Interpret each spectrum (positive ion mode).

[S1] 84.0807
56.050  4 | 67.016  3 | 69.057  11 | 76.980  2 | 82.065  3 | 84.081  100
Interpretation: Likely formula C5H9N ([M+H]+, ion C5H10N+). (p = 0.89). Eluted at 553 s.
Ranked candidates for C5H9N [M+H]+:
2-ethenyl-3-methylaziridine, C=CC1NC1C, p=26%
N-ethynyl-N-methylethanamine, C#CN(C)CC, p=18%
N,N-dimethylcyclopropen-1-amine, CN(C)C1=CC1, p=6%
2-methyl-1-pyrroline, CC1=NCCC1, p=4%
something else, p=46%
Annotated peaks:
56.050 = C3H6N+ (C2H4 lost)
84.081 = precursor

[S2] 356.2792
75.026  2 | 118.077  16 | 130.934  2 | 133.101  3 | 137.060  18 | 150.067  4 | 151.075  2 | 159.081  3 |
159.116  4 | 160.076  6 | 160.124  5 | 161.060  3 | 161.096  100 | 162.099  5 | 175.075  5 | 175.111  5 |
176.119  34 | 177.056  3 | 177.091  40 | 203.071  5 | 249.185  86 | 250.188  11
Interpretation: [M+NH4]+ of C20H34O4; best candidate, uncertain: 1,4-bis(2-tert-butylperoxypropan-2-yl)benzene, CC(C)(C)OOC(C)(C)c1ccc(C(C)(C)OOC(C)(C)C)cc1. (p = 0.56). Eluted at 558 s.
Ranked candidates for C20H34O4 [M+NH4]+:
1,4-bis(2-tert-butylperoxypropan-2-yl)benzene, CC(C)(C)OOC(C)(C)c1ccc(C(C)(C)OOC(C)(C)C)cc1, p=56%
something else, p=44%
Annotated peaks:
118.077 = C9H10+•
137.060 = C8H9O2+
159.116 = C12H15+
160.076 = C10H10NO+
161.096 = C11H13O+
175.075 = C11H11O2+
175.111 = C12H15O+
176.119 = C12H16O+•
177.091 = C11H13O2+

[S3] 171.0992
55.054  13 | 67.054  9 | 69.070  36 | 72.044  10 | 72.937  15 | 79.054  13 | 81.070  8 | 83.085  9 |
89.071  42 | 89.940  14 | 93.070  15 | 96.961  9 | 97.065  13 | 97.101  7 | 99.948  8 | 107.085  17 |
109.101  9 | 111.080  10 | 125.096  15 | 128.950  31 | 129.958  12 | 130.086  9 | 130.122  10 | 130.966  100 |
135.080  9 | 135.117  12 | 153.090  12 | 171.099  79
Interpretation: Low-mass fragments fit 130.086 C6H12NO2+, 97.101 C7H13+, 97.065 C6H9O+. Eluted at 559 s.

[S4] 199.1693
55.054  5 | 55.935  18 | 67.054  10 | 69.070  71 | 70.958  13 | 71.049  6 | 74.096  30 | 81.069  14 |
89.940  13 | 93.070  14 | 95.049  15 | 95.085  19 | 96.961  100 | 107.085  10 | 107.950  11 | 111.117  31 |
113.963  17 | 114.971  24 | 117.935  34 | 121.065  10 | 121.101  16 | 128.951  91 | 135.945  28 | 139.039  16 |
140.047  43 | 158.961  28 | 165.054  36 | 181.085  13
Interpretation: Likely formula C12H22O2 ([M+H]+, ion C12H23O2+). Much of the strong signal is not assigned to this ion. Eluted at 553 s.

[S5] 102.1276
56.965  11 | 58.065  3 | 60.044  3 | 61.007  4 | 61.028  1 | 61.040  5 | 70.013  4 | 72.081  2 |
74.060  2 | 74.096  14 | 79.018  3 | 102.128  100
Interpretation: [M+H]+ of C6H15N; best candidate, uncertain: Triethylamine, CCN(CC)CC. Eluted at 558 s.

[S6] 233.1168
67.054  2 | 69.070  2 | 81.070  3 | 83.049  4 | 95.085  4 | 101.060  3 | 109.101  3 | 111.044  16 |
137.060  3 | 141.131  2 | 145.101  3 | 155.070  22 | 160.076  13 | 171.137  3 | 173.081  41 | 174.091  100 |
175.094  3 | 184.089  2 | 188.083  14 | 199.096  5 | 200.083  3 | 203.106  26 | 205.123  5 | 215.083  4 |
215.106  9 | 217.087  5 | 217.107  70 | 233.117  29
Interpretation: Best ion formula, uncertain: C14H17O3+. Much of the strong signal is not assigned to this ion. Eluted at 557 s.

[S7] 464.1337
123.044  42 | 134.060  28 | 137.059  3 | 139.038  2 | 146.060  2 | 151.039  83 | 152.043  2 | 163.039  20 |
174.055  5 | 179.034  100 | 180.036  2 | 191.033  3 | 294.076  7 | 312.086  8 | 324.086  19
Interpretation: Ranked ion formulas (unconfirmed): C25H22NO8+, score 0.67. Under C25H22NO8+: fragment formulas: 324.086 C18H14NO5+, 312.086 C17H14NO5+, 294.076 C17H12NO4+, 179.034 C9H7O4+, 174.055 C10H8NO2+, 163.039 C9H7O3+, 151.039 C8H7O3+, 123.044 C7H7O2+. Eluted at 556 s.

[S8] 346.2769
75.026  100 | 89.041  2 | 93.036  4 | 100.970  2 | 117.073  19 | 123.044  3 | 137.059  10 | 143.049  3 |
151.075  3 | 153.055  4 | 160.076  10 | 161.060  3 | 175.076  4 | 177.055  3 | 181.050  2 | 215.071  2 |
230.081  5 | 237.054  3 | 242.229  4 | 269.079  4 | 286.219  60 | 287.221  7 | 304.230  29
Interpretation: Precursor loses C3H6 to 304.230. Ranked ion formulas (unconfirmed): C19H40NO2S+, score 0.32. Eluted at 558 s.

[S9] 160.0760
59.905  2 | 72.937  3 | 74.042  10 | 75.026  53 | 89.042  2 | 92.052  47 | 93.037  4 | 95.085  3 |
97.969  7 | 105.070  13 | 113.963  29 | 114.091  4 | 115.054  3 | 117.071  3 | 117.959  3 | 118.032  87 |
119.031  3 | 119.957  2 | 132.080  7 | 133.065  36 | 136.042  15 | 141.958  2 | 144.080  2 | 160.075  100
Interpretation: Best ion formula, uncertain: C10H10NO+. Possibly formed in the source. Much of the strong signal is not assigned to this ion. Eluted at 554 s.

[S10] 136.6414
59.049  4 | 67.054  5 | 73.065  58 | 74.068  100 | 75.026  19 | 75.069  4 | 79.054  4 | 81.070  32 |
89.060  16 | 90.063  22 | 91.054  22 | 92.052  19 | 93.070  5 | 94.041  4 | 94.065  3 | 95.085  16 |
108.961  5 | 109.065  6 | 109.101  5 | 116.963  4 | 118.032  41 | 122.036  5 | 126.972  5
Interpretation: No confident match or formula. Eluted at 560 s.

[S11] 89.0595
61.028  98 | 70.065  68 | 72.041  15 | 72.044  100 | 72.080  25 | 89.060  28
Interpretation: Precursor loses C2H4 to 61.028. Low-mass fragments fit 61.028 C2H5O2+. Eluted at 552 s.

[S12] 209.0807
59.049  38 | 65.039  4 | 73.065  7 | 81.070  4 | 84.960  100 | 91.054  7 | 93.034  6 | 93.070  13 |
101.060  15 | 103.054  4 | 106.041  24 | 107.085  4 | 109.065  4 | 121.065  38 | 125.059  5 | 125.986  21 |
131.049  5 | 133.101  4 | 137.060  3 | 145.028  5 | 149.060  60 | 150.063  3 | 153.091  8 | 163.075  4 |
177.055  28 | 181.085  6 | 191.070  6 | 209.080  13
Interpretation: Ion formula C11H13O4+; adduct and structure open. (p = 1.00). Eluted at 551 s.
Ranked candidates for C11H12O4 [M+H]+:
Sinapaldehyde, COc1cc(C=CC=O)cc(OC)c1O, p=19%
Methyl ferulate, COC(=O)C=Cc1ccc(O)c(OC)c1, p=6%
something else, p=75%
Annotated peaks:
59.049 = C3H7O+
73.065 = C4H9O+
81.070 = C6H9+
91.054 = C7H7+
93.034 = C6H5O+
93.070 = C7H9+
101.060 = C5H9O2+
103.054 = C8H7+
106.041 = C7H6O+•
121.065 = C8H9O+ (C3H4O3 lost)
125.059 = C7H9O2+ (C4H4O2 lost)
131.049 = C9H7O+ (C2H6O3 lost)
145.028 = C9H5O2+ (C2H8O2 lost)
149.060 = C9H9O2+ (C2H4O2 lost)
153.091 = C9H13O2+ (C2O2 lost)
177.055 = C10H9O3+ (CH4O lost)
181.085 = C10H13O3+ (CO lost)
191.070 = C11H11O3+ (H2O lost)
209.080 = precursor

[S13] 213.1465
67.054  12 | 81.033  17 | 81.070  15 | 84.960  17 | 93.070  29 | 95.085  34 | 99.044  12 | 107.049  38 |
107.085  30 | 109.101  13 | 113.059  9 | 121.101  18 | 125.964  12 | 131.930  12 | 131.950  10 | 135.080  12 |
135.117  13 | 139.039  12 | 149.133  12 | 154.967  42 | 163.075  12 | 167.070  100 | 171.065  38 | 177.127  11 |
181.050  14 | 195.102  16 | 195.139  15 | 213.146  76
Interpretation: Best ion formula, uncertain: C10H22NaO3+. This ion alone may not settle the call. Eluted at 558 s.

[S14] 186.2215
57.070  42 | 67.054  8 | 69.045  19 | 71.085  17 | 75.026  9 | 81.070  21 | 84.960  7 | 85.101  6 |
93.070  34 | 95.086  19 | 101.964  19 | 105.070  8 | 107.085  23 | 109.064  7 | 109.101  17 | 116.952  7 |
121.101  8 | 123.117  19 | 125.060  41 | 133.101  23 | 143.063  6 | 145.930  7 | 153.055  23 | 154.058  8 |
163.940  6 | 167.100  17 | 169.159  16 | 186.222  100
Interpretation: Ion formula C12H28N+; adduct and structure open. Eluted at 559 s.

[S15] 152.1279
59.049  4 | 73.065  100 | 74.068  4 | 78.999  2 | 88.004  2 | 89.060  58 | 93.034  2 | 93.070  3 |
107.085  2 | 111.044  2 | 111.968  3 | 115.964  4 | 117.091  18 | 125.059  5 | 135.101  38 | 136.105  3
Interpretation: [M+NH4]+ of C6H14O3; best candidate, uncertain: 2-(2-Ethoxyethoxy)ethanol, CCOCCOCCO. Likely class: Organooxygen compounds. (p = 0.54). Eluted at 556 s.
Ranked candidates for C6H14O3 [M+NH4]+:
2-(2-Ethoxyethoxy)ethanol, CCOCCOCCO, p=54%
something else, p=46%
Annotated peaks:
59.049 = C3H7O+ (C3H11NO2 lost)
73.065 = C4H9O+ (C2H9NO2 lost)
89.060 = C4H9O2+ (C2H9NO lost)
117.091 = C6H13O2+ (H2O + NH3 lost)
135.101 = C6H15O3+ (NH3 lost)

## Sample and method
Listed for the study as a whole: Aspergillaceae sp., Meruliaceae sp.
MS platform: Q Exactive Plus
Material: unwetted wood shavings
Extract: 50/50 methanol/water
Data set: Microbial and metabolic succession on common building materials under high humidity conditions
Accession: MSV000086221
